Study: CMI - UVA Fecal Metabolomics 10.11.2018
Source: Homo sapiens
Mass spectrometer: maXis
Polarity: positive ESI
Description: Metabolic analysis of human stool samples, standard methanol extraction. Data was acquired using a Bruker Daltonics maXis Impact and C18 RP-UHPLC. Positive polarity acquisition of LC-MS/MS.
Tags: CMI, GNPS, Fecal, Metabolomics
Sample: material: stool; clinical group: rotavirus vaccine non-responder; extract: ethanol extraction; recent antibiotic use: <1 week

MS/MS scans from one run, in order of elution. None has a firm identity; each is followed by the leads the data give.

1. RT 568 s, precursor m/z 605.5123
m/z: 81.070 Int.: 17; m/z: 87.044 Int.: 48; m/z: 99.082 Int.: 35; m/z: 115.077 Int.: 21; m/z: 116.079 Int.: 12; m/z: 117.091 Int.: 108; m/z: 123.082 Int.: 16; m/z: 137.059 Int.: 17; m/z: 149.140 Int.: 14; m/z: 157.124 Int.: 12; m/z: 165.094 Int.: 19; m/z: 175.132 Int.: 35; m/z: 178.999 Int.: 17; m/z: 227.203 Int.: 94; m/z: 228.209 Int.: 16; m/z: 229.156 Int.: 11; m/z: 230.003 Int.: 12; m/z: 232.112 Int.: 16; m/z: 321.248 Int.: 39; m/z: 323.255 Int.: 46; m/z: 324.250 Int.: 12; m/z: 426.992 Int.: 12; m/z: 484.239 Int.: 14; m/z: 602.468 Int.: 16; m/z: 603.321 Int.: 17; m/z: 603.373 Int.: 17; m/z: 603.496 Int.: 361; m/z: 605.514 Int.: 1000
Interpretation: Tentative composition C36H70NaO5+. Another ion of the same compound would help confirm this.

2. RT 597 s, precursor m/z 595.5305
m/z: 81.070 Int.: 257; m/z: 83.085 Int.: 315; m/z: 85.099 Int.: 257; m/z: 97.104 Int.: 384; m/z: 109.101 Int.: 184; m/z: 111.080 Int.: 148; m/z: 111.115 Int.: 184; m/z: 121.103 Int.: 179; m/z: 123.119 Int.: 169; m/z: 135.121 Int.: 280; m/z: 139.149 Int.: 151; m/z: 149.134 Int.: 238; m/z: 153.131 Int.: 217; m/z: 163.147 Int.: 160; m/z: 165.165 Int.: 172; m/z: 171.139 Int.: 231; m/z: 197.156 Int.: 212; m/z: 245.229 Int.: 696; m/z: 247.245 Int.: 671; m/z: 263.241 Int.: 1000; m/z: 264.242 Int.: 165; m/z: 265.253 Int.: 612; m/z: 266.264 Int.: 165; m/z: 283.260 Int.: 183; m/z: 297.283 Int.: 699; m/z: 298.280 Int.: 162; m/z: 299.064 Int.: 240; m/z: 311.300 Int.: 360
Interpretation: Tentative composition C37H71O5+. A better scan would help confirm this.

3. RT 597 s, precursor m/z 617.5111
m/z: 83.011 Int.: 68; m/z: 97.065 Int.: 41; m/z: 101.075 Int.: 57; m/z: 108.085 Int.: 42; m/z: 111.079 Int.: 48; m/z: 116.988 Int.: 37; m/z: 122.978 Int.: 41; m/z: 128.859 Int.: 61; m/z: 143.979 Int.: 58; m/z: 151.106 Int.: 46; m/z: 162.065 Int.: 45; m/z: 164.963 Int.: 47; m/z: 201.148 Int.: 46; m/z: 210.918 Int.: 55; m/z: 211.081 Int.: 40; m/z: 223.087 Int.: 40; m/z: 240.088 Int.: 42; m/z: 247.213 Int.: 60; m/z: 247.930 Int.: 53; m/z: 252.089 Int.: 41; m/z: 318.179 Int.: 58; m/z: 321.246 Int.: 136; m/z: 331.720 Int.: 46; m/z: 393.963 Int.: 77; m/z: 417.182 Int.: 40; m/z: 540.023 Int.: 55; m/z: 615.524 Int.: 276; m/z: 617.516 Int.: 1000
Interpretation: Tentative composition C37H70NaO5+. Another ion of the same compound would help confirm this.
